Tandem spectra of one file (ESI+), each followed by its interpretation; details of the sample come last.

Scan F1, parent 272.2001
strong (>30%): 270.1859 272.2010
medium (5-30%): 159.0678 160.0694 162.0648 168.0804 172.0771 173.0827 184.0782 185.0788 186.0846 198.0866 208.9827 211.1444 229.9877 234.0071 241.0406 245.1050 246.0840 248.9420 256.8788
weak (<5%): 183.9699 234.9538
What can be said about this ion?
C18H26NO+; most likely C18H25NO as [M+H]+. No structure assigned. It comes off at 3.7 min.

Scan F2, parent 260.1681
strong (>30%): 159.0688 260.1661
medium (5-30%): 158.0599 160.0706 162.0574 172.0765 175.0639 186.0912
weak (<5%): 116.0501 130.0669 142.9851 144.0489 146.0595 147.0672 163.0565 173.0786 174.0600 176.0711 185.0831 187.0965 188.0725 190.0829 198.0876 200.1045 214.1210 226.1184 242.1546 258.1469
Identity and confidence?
Likely calcium adduct ion: CaC15H26N+. It comes off at 3.8 min.

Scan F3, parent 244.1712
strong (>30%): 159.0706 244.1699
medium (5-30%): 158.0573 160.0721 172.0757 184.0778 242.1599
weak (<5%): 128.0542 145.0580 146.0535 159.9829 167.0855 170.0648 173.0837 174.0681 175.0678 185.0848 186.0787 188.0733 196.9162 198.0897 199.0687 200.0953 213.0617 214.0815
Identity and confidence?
Ion formula probably C16H22NO+. This scan alone may not settle the call. It comes off at 3.8 min.

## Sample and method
Sample origin: Pseudomonas aeruginosa
Acquired on: microTOF LC
Extract: ethyl acetate/methanol
Strain: PA14
Genotype: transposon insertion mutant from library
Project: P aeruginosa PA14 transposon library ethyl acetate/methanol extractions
Tags: proteomics
